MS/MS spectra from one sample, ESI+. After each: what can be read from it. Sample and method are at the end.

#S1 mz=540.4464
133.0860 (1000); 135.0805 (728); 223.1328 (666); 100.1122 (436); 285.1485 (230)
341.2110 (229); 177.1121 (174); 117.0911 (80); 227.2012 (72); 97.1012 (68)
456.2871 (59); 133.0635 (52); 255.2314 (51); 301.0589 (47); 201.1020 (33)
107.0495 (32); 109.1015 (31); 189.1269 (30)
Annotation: Ion formula probably C28H62NO8+. Observed at 18.0 min.
Annotated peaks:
  97.1012 C7H13+
  117.0911 C6H13O2+
  135.0805 C9H11O+
  223.1328 C13H19O3+
  227.2012 C14H27O2+
  255.2314 C16H31O2+

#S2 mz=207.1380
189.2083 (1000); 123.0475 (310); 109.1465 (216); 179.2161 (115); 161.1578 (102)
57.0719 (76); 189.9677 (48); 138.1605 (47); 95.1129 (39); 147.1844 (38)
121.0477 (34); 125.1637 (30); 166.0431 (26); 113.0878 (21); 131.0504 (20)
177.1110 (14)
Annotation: Composition C13H19O2+; not identified further. This scan alone may not settle the call. Some main peaks are unassigned, so the spectrum may be mixed. Observed at 15.4 min.

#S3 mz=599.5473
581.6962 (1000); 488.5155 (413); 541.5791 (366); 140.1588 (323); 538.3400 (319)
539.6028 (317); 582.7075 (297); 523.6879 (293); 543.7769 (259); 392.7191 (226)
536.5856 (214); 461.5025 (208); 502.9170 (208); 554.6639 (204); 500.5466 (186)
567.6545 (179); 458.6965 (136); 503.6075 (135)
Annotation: Likely inorganic or metal-containing ion. Observed at 17.6 min.

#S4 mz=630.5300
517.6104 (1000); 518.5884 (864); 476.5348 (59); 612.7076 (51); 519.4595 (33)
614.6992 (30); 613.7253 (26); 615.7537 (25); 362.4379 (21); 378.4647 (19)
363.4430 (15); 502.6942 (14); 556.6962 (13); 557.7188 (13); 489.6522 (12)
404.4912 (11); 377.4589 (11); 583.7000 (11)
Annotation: Likely inorganic or metal-containing ion. Observed at 15.0 min.

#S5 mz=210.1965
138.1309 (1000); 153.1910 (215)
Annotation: Composition C12H24N3+; not identified further. This scan alone may not settle the call. Some main peaks are unassigned, so the spectrum may be mixed. Observed at 16.7 min.

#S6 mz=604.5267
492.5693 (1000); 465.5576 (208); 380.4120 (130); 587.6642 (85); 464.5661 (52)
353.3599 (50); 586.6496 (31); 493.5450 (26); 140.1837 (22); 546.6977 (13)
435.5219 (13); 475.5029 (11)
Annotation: Likely inorganic or metal-containing ion. This scan alone may not settle the call. Observed at 18.0 min.

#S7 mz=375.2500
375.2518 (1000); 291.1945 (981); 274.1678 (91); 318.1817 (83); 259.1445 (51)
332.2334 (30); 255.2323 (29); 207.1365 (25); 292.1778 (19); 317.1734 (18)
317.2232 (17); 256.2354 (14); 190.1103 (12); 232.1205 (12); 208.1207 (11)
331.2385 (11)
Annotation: Ion formula probably C21H36NaO4+. Another ion of the same compound would help confirm this. Observed at 16.6 min.

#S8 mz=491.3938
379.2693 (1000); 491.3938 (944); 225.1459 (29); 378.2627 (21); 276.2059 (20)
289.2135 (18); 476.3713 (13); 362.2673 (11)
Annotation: Tentative formulas, best first: C27H55O7+ (75% of fragment height); C28H51N4O3+ (100% of fragment height). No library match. Observed at 17.7 min.

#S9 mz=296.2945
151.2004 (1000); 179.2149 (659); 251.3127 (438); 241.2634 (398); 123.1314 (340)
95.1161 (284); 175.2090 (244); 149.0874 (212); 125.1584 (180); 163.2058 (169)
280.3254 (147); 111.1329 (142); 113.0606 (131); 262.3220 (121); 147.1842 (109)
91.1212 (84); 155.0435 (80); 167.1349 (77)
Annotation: Ion formula probably C19H38NO+. This scan alone may not settle the call. Some main peaks are unassigned, so the spectrum may be mixed. Observed at 17.9 min.

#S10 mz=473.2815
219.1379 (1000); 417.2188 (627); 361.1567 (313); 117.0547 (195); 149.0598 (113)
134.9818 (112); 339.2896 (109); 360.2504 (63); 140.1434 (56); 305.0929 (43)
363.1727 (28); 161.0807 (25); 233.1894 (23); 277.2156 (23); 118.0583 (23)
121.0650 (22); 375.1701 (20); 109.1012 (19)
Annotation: Losses from the precursor: C4H8 to 417.2188. Fragments with one fitting formula: 140.1434 C9H18N+, 117.0547 C5H9O3+. No confident formula. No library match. Observed at 16.9 min.

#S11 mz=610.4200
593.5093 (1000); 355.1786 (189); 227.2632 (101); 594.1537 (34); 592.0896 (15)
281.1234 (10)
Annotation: Likely siloxane background ion. This scan alone may not settle the call. Observed at 15.7 min.

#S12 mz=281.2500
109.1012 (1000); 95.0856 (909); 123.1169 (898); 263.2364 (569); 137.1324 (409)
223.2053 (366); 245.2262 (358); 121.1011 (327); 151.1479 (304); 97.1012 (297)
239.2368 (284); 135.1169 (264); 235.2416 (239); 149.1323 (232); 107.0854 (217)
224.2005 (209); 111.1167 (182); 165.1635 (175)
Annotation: No confident formula. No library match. Observed at 16.7 min.

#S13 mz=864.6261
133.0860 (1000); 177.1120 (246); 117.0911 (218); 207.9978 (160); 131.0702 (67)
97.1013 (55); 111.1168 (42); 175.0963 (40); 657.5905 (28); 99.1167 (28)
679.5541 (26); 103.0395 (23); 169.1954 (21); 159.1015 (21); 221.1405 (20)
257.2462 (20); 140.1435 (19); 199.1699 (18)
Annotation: Likely formula C42H86O16 ([M+NH4]+, ion C42H90NO16+). Observed at 17.5 min.
Annotated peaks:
  97.1013 C7H13+
  111.1168 C8H15+
  117.0911 C6H13O2+
  131.0702 C6H11O3+
  133.0860 C6H13O3+
  177.1120 C8H17O4+
Ranked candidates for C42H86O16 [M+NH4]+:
  CCCCCCCCCCCCOCCOCCOCCOCCOCCOCCOCCOCCOCCOCCOCCOCCOCCOCCOCCO 45%
  other 55%

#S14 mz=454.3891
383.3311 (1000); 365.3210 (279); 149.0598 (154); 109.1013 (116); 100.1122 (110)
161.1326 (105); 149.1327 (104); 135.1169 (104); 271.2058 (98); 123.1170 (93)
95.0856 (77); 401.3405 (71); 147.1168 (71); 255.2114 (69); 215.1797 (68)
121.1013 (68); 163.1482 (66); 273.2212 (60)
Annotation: Likely formula C27H48O4 ([M+NH4]+, ion C27H52NO4+). Class: Steroids and steroid derivatives. This scan alone may not settle the call. Observed at 15.3 min.
Annotated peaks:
  95.0856 C7H11+
  109.1013 C8H13+
  121.1013 C9H13+
  123.1170 C9H15+
  135.1169 C10H15+
  147.1168 C11H15+
  149.0598 C9H9O2+
  149.1327 C11H17+
  161.1326 C12H17+
  163.1482 C12H19+
  215.1797 C16H23+
  365.3210 C27H41+
  383.3311 C27H43O+
  401.3405 C27H45O2+

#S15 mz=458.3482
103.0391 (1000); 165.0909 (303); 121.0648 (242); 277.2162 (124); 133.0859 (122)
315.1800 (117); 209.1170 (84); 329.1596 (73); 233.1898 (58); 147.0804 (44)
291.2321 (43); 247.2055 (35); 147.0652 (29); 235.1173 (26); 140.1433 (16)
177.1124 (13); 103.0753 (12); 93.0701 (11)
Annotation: [M+NH4]+ of C25H44O6; a weak lead is CCCCCCC(C)(C)c1ccc(OCCOCCOCCOCCOCCO)cc1 or something close to it. Class: Benzene and substituted derivatives. Observed at 17.7 min.
Annotated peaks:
  103.0391 C4H7O3+
  121.0648 C8H9O+
  147.0804 C10H11O+
  165.0909 C10H13O2+
  209.1170 C12H17O3+
  233.1898 C16H25O+
  315.1800 C16H27O6+
Ranked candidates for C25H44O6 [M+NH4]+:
  CCCCCCC(C)(C)c1ccc(OCCOCCOCCOCCOCCO)cc1 39%
  CCCCCCCCCc1ccc(OCCOCCOCCOCCOCCO)cc1 16%
  other 45%

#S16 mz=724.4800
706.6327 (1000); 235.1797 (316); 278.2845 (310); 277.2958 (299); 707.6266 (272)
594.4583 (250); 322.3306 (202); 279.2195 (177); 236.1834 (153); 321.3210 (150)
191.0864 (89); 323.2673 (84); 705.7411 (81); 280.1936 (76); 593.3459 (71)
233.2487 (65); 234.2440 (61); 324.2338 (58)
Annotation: Composition C34H71NNaO13+; not identified further. Another ion of the same compound would help confirm this. Some main peaks are unassigned, so the spectrum may be mixed. Observed at 15.5 min.

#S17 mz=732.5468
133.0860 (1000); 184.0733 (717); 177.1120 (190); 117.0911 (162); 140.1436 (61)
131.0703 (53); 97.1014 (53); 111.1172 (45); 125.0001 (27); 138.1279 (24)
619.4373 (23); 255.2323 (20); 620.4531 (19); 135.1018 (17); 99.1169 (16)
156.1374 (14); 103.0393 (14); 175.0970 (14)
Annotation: Fragments with one fitting formula: 140.1436 C9H18N+, 97.1014 C7H13+. Tentative formulas, best first: C40H80NO6P2+ (100% of fragment height). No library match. Observed at 17.9 min.

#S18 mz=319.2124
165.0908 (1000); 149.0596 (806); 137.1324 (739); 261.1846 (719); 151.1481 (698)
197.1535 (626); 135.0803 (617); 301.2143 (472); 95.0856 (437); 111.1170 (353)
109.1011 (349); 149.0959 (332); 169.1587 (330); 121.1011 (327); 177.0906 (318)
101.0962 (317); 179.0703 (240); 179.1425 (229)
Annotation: Fragments with one fitting formula: 151.1481 C11H19+, 137.1324 C10H17+, 121.1011 C9H13+, 111.1170 C8H15+, 109.1011 C8H13+, 95.0856 C7H11+. Tentative formulas, best first: C17H27N4O2+ (91% of fragment height). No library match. Observed at 15.7 min.

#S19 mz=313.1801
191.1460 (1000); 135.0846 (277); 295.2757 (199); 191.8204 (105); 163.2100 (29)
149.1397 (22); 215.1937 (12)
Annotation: Composition C20H25O3+; not identified further. This scan alone may not settle the call. Some main peaks are unassigned, so the spectrum may be mixed. Observed at 14.6 min.

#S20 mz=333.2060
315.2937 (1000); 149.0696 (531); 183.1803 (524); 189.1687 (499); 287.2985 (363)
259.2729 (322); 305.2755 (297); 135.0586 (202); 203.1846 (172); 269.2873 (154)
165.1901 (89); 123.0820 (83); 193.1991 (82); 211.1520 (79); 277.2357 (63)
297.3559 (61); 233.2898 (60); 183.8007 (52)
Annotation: Composition C20H29O4+; not identified further. This scan alone may not settle the call. Some main peaks are unassigned, so the spectrum may be mixed. Observed at 15.0 min.

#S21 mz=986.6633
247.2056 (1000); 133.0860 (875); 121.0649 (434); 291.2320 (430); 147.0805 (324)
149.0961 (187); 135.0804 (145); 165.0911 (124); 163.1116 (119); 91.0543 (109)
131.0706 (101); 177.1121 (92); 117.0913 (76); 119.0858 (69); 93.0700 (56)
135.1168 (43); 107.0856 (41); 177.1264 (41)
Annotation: Tentatively CCCCCCCCCc1ccc(OCCOCCOCCOCCOCCOCCOCCOCCOCCOCCOCCOCCOCCOCCOCCOCCOCCO)cc1 (C49H92O18, [M+NH4]+). Observed at 15.1 min.
Annotated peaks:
  91.0543 C7H7+
  93.0700 C7H9+
  107.0856 C8H11+
  117.0913 C6H13O2+
  119.0858 C9H11+
  121.0649 C8H9O+
  131.0706 C6H11O3+
  133.0860 C6H13O3+
  135.0804 C9H11O+
  135.1168 C10H15+
  147.0805 C10H11O+
  149.0961 C10H13O+
  163.1116 C11H15O+
  165.0911 C10H13O2+
  177.1121 C8H17O4+
  177.1264 C12H17O+
  247.2056 C17H27O+
  291.2320 C19H31O2+
Ranked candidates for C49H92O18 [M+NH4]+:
  CCCCCCCCCc1ccc(OCCOCCOCCOCCOCCOCCOCCOCCOCCOCCOCCOCCOCCOCCOCCOCCOCCO)cc1 59%
  other 41%

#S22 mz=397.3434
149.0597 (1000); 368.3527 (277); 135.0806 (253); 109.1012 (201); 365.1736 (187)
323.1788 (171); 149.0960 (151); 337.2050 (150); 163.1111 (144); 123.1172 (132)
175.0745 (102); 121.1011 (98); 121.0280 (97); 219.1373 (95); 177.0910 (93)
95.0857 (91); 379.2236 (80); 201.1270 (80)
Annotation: Fragments with one fitting formula: 123.1172 C9H15+, 121.1011 C9H13+, 109.1012 C8H13+, 95.0857 C7H11+. No confident formula. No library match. Observed at 16.3 min.

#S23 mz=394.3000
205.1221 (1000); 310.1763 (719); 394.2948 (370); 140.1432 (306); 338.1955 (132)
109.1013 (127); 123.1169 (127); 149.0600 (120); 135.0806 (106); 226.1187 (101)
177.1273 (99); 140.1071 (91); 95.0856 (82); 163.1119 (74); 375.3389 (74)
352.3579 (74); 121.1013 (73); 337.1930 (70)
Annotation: Fragments with one fitting formula: 140.1432 C9H18N+, 123.1169 C9H15+, 121.1013 C9H13+, 109.1013 C8H13+, 95.0856 C7H11+. No confident formula. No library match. Observed at 17.3 min.

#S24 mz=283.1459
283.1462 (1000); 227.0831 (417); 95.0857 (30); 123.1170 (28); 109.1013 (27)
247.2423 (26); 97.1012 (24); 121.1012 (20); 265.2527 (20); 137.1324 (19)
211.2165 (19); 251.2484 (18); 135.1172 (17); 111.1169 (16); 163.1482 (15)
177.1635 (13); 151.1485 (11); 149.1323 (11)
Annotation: Losses from the precursor: C4H8 to 227.0831. Fragments with one fitting formula: 123.1170 C9H15+, 109.1013 C8H13+, 97.1012 C7H13+, 95.0857 C7H11+. No confident formula. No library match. Observed at 16.7 min.

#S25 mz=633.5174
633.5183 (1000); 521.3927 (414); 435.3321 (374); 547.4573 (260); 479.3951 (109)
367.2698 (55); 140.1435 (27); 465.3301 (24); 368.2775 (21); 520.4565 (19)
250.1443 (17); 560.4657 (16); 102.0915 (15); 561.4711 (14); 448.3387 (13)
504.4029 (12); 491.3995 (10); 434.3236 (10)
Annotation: Likely inorganic or metal-containing ion. This scan alone may not settle the call. Observed at 17.5 min.

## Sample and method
Source: Homo sapiens
MS platform: LTQ Orbitrap Velos
Study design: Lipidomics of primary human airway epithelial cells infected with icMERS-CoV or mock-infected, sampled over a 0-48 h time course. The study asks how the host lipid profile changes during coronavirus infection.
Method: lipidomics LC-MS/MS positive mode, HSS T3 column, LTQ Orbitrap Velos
Time: 12 h
Treatment: icMERS-CoV infection
Material: primary human airway epithelial cells
Data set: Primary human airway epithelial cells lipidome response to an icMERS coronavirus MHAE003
